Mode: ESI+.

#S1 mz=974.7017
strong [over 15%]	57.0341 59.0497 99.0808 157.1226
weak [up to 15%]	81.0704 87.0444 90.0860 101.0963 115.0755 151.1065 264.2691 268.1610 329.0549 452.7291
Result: Low-mass fragments fit 99.0808 C6H11O+, 87.0444 C4H7O2+, 59.0497 C3H7O+, 57.0341 C3H5O+. Elutes at 351 s.

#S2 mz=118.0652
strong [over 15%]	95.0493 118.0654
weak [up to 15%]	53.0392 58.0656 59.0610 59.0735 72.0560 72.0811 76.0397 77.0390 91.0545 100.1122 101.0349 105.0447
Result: Ion formula C8H8N+; adduct and structure open. Elutes at 355 s.

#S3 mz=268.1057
strong [over 15%]	73.0288 [C3H5O2+] 268.1054 [precursor]
weak [up to 15%]	69.0703 [C5H9+] 83.0858 [C6H11+] 89.0598 [C4H9O2+] 90.9768 97.1013 [C7H13+] 98.9844 111.1169 130.0499 [C5H8NO3+] 195.1223 208.1082 209.1170 226.2541
Result: [M+H]+ of C10H13N5O4; best candidate, uncertain: Adenosine, Nc1ncnc2c1ncn2C1OC(CO)C(O)C1O. The call may need more than this one scan. Estimated probability 0.53. Elutes at 361 s.
Structure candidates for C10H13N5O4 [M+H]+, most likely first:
- Adenosine, Nc1ncnc2c1ncn2C1OC(CO)C(O)C1O (0.53)
- none of these (0.47)

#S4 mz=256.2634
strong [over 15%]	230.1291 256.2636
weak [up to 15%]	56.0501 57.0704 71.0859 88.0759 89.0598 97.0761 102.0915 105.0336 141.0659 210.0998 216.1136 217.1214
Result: Ion formula C16H34NO+; adduct and structure open. Elutes at 339 s.

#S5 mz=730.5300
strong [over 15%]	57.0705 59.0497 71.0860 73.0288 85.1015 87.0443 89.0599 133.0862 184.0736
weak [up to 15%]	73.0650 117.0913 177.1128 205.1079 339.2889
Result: Low-mass fragments fit 117.0913 C6H13O2+, 89.0599 C4H9O2+, 87.0443 C4H7O2+, 85.1015 C6H13+, 73.0650 C4H9O+, 73.0288 C3H5O2+, 71.0860 C5H11+, 59.0497 C3H7O+, 57.0705 C4H9+. Candidate ion formulas, none certain: C40H76NO8S+ (100% of fragment height). Elutes at 337 s.

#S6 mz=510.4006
strong [over 15%]	57.0704 [C4H9+] 71.0859 [C5H11+] 73.0288 [C3H5O2+] 85.1014 [C6H13+] 89.0598 [C4H9O2+] 133.0861 [C6H13O3+] 177.1123 [C8H17O4+] 283.1749 [C12H27O7+]
weak [up to 15%]	59.0497 [C3H7O+] 87.0442 [C4H7O2+] 205.1077 [C9H17O5+] 254.2474 [C16H32NO+] 465.3792 [C25H53O7+ (CH3NO lost)] 510.4026 [precursor]
Result: C26H56NO8+; most likely C26H52O8 as [M+NH4]+. No structure assigned. Estimated probability 0.89. Elutes at 341 s.
Structure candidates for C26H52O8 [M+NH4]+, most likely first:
- CCCCCCCCCCCCCC(=O)OCCOCCOCCOCCOCCOCCO (0.30)
- none of these (0.70)

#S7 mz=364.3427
strong [over 15%]	71.0860 [C5H11+] 89.0599 151.0968 [C6H15O4+]
weak [up to 15%]	57.0705 [C4H9+] 73.0288 85.1014 [C6H13+] 107.0706 [C4H11O3+] 133.0861 224.0302 347.3168
Result: Tentatively 2-[2-(2-tetradecoxyethoxy)ethoxy]ethanol, CCCCCCCCCCCCCCOCCOCCOCCO or a related isomer (C20H42O4, [M+NH4]+). Class: Organooxygen compounds. Estimated probability 0.60. Elutes at 343 s.
Structure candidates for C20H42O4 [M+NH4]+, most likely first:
- 2-[2-(2-tetradecoxyethoxy)ethoxy]ethanol, CCCCCCCCCCCCCCOCCOCCOCCO (0.60)
- none of these (0.40)

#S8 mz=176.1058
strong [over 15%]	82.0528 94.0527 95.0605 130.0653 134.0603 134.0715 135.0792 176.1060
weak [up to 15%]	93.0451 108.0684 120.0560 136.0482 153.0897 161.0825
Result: Low-mass fragments fit 130.0653 C9H8N+. Elutes at 358 s.

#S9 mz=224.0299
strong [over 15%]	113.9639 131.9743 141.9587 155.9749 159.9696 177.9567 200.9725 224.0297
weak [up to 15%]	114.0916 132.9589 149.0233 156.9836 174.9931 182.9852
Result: Likely inorganic or metal-containing ion. Estimated probability 0.80. Elutes at 355 s.

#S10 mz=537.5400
strong [over 15%]	281.2948 [C18H37N2+] 282.2787 [C18H36NO+] 299.3053 [C18H39N2O+]
weak [up to 15%]	254.2487 264.2682 [C18H34N+] 283.2599 283.2829 537.5327 [precursor]
Result: [M+H]+ of C34H68N2O2; probably N-[2-(hexadecanoylamino)ethyl]hexadecanamide, CCCCCCCCCCCCCCCC(=O)NCCNC(=O)CCCCCCCCCCCCCCC or a near isomer. Class: Fatty Acyls. Estimated probability 0.72. Elutes at 346 s.
Structure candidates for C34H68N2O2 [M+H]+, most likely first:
- N-[2-(hexadecanoylamino)ethyl]hexadecanamide, CCCCCCCCCCCCCCCC(=O)NCCNC(=O)CCCCCCCCCCCCCCC (0.72)
- 2-hexyl-N-[2-(2-hexyldecanoylamino)ethyl]decanamide, CCCCCCCCC(CCCCCC)C(=O)NCCNC(=O)C(CCCCCC)CCCCCCCC (0.04)
- none of these (0.24)

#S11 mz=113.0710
strong [over 15%]	83.0606 [C4H7N2+ (CH2O lost)]
weak [up to 15%]	54.0345 [C3H4N+ (C2H5NO lost)] 69.0451 70.0655 [C4H8N+ (HNCO lost)] 71.0608 [C3H7N2+ (C2H2O lost)] 72.0812 86.0714 89.0022 95.0605 [C5H7N2+ (H2O lost)] 96.0808 98.0074 113.0711 [precursor]
Result: C5H9N2O+; most likely C5H8N2O as [M+H]+. No structure assigned. Estimated probability 0.76. Elutes at 352 s.

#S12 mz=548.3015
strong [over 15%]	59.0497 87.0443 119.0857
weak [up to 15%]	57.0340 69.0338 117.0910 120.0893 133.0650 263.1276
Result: Candidate ion formulas, none certain: C33H42NO6+ (97% of fragment height). Under C33H42NO6+: fragments: 263.1276 C15H19O4+, 133.0650 C9H9O+, 119.0857 C9H11+, 117.0910 C6H13O2+, 87.0443 C4H7O2+, 59.0497 C3H7O+. Elutes at 340 s.

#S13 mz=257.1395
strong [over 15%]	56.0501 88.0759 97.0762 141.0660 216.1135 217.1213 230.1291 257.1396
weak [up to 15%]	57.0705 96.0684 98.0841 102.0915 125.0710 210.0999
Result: Mass differences fit HCN to 230.1291. Low-mass fragments fit 97.0762 C5H9N2+, 88.0759 C4H10NO+, 57.0705 C4H9+, 56.0501 C3H6N+. Candidate ion formulas, none certain: C14H17N4O+ (81% of fragment height). Elutes at 338 s.

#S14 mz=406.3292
strong [over 15%]	360.3242 [C22H43NNaO+ (CH2O2 lost)] 406.3297 [precursor]
weak [up to 15%]	361.3272
Result: Tentative composition C23H45NNaO3+. Estimated probability 0.77. Elutes at 349 s.

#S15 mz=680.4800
strong [over 15%]	57.0705 [C4H9+] 383.1413 [C22H24O4P+] 439.2039 [C26H32O4P+] 495.2664 [C30H40O4P+] 551.3290 [C34H48O4P+] 607.3922 [C38H56O4P+ (C4H11N lost)] 663.4548 [C42H64O4P+ (NH3 lost)]
weak [up to 15%]	59.0497 [C3H7O+] 87.0443 327.0779 [C18H16O4P+] 440.2072 496.2693 552.3331 608.3937
Result: Likely Tris(2,4-di-tert-butylphenyl)phosphate, CC(C)(C)c1ccc(OP(=O)(Oc2ccc(C(C)(C)C)cc2C(C)(C)C)Oc2ccc(C(C)(C)C)cc2C(C)(C)C)c(C(C)(C)C)c1 (C42H63O4P, [M+NH4]+). Class: Organic phosphoric acids and derivatives. Estimated probability 0.86. Elutes at 354 s.
Structure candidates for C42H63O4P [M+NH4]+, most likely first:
- Tris(2,4-di-tert-butylphenyl)phosphate, CC(C)(C)c1ccc(OP(=O)(Oc2ccc(C(C)(C)C)cc2C(C)(C)C)Oc2ccc(C(C)(C)C)cc2C(C)(C)C)c(C(C)(C)C)c1 (0.86)
- none of these (0.14)

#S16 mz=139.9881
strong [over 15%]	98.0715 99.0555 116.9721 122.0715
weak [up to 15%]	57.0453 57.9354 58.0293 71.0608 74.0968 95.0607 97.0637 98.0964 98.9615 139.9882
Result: Unassigned. Elutes at 364 s.

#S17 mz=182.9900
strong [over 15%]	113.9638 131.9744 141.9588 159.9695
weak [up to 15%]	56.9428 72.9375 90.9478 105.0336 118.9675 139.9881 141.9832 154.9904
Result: Likely inorganic or metal-containing ion. Estimated probability 0.80. Elutes at 339 s.

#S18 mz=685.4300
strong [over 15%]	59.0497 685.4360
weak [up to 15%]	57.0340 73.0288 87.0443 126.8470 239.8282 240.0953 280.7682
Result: Low-mass fragments fit 87.0443 C4H7O2+, 73.0288 C3H5O2+, 59.0497 C3H7O+, 57.0340 C3H5O+. Elutes at 355 s.

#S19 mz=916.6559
strong [over 15%]	57.0341 [C3H5O+] 59.0497 [C3H7O+] 87.0442 [C4H7O2+] 99.0806 [C6H11O+] 115.0755 [C6H11O2+] 157.1225 [C9H17O2+]
weak [up to 15%]	81.0701 [C6H9+] 101.0961 [C6H13O+] 117.0911 [C6H13O2+] 215.1654 [C12H23O3+] 447.3504
Result: Tentatively CCCCCCCCC=CCCCCCCCC(=O)OCCOCCOCCOCCOCCOCCOCCOCCOCCOCCOCCOCCOCCOCCO or a related isomer (C46H90O16, [M+NH4]+). A better scan would help confirm this. Estimated probability 0.68. Elutes at 346 s.
Structure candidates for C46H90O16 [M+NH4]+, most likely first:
- CCCCCCCCC=CCCCCCCCC(=O)OCCOCCOCCOCCOCCOCCOCCOCCOCCOCCOCCOCCOCCOCCO (0.68)
- none of these (0.32)

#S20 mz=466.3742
strong [over 15%]	57.0704 [C4H9+] 71.0859 [C5H11+] 73.0288 [C3H5O2+] 85.1014 [C6H13+] 89.0598 133.0860 239.1491 [C10H23O6+] 421.3527 [C23H49O6+ (CH3NO lost)]
weak [up to 15%]	99.1169 151.0967 [C6H15O4+] 177.1123 195.1229 [C8H19O5+] 267.1438 [C11H23O7+] 447.3460
Result: C24H52NO7+; most likely C24H48O7 as [M+NH4]+. No structure assigned. Class: Carboxylic acids and derivatives. Estimated probability 0.90. Elutes at 341 s.
Structure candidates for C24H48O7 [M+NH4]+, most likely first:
- CCCCCCCCCCCCCC(=O)OCCOCCOCCOCCOCCO (0.07)
- CCCCCCCCCCCCCOCCOCCOCCOCCOCCOC=O (in silico) (0.07)
- CCCCCCCCCCCCOCCOCCOCCOCCOCCOC(C)=O (0.04)
- none of these (0.82)

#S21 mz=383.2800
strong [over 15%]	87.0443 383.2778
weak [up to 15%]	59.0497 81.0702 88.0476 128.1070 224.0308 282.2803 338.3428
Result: Candidate ion formulas, none certain: C22H39O5+ (54% of fragment height). If right, neutral C22H38O5, [M+H]+. Under C22H39O5+: assigned ions: 87.0443 C4H7O2+, 59.0497 C3H7O+. Elutes at 343 s.

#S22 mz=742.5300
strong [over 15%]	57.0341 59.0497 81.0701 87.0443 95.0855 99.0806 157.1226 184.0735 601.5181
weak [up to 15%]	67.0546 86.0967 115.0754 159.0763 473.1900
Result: Low-mass fragments fit 159.0763 C6H11N2O3+, 95.0855 C7H11+, 87.0443 C4H7O2+, 86.0967 C5H12N+, 81.0701 C6H9+, 67.0546 C5H7+, 59.0497 C3H7O+, 57.0341 C3H5O+. Elutes at 338 s.

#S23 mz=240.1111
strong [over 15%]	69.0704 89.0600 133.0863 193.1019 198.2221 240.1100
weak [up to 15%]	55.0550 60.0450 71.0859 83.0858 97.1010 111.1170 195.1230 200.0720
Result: Low-mass fragments fit 133.0863 C6H13O3+, 97.1010 C7H13+, 89.0600 C4H9O2+, 83.0858 C6H11+, 71.0859 C5H11+, 69.0704 C5H9+, 60.0450 C2H6NO+, 55.0550 C4H7+. Elutes at 363 s.

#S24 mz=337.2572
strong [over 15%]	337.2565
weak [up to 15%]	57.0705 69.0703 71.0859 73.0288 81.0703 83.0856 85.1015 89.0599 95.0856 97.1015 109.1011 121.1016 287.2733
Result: Low-mass fragments fit 121.1016 C9H13+, 109.1011 C8H13+, 97.1015 C7H13+, 95.0856 C7H11+, 89.0599 C4H9O2+, 85.1015 C6H13+, 83.0856 C6H11+, 81.0703 C6H9+, 73.0288 C3H5O2+, 71.0859 C5H11+, 69.0703 C5H9+, 57.0705 C4H9+. Candidate ion formulas, none certain: C17H37O6+ (95% of fragment height). Elutes at 345 s.

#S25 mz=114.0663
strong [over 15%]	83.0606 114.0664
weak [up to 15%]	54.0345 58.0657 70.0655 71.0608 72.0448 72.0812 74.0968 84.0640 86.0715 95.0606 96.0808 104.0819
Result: C4H8N3O+; most likely C4H7N3O as [M+H]+. No structure assigned. Elutes at 348 s.

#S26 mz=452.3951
strong [over 15%]	89.0599 133.0861 239.1492 [C10H23O6+]
weak [up to 15%]	57.0341 57.0705 [C4H9+] 71.0859 [C5H11+] 85.1014 107.0704 151.0968 [C6H15O4+] 177.1123 195.1225 [C8H19O5+] 240.1517 435.3673 447.3481
Result: [M+NH4]+ of C24H50O6; probably CCCCCCCCCCCCCCOCCOCCOCCOCCOCCO or a near isomer. Estimated probability 0.75. Elutes at 342 s.
Structure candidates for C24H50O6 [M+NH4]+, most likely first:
- CCCCCCCCCCCCCCOCCOCCOCCOCCOCCO (0.75)
- none of these (0.25)

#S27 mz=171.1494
strong [over 15%]	72.0448 [C3H6NO+ (C6H13N lost)] 89.0711 [C3H9N2O+ (C6H10 lost)] 100.0758 [C5H10NO+ (C4H9N lost)] 171.1494 [precursor]
weak [up to 15%]	55.0548 [C4H7+] 69.0703 [C5H9+] 83.0857 [C6H11+ (C3H8N2O lost)] 84.0446 [C4H6NO+ (C5H13N lost)] 95.0129 97.0649 [C6H9O+ (C3H10N2 lost)] 100.1122 [C6H14N+ (C3H5NO lost)] 126.0917 130.0500 154.0863
Result: Tentatively 3-Cyclohexyl-1,1-dimethylurea, CN(C)C(=O)NC1CCCCC1 or a related isomer (C9H18N2O, [M+H]+). Estimated probability 0.58. Elutes at 355 s.
Structure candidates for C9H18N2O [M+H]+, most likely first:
- 3-Cyclohexyl-1,1-dimethylurea, CN(C)C(=O)NC1CCCCC1 (0.46)
- none of these (0.54)

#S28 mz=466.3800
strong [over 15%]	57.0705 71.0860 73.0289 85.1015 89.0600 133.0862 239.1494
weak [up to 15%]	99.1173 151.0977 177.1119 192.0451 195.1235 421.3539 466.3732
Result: Low-mass fragments fit 89.0600 C4H9O2+, 85.1015 C6H13+, 73.0289 C3H5O2+, 71.0860 C5H11+, 57.0705 C4H9+. Elutes at 360 s.

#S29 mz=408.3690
strong [over 15%]	89.0599 133.0861 195.1229 [C8H19O5+]
weak [up to 15%]	57.0704 [C4H9+] 71.0860 [C5H11+] 85.1014 [C6H13+] 107.0703 [C4H11O3+] 151.0967 [C6H15O4+] 177.1124 196.1266
Result: Tentatively 2-[2-[2-(2-tetradecoxyethoxy)ethoxy]ethoxy]ethanol, CCCCCCCCCCCCCCOCCOCCOCCOCCO or a related isomer (C22H46O5, [M+NH4]+). Class: Organooxygen compounds. Estimated probability 0.64. Elutes at 342 s.
Structure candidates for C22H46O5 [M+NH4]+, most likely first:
- 2-[2-[2-(2-tetradecoxyethoxy)ethoxy]ethoxy]ethanol, CCCCCCCCCCCCCCOCCOCCOCCOCCO (0.64)
- none of these (0.36)

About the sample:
Sample origin: Homo sapiens
MS platform: Q Exactive
Preparation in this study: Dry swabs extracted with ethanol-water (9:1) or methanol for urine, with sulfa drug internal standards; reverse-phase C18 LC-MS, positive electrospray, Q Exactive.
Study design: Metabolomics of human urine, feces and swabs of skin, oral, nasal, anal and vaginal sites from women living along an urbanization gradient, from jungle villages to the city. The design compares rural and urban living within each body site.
Method: C18 positive ESI, Q Exactive
Material: urine
Clinical group: healthy
Extract: methanol
Study: Amerindians UrbanizationGradient
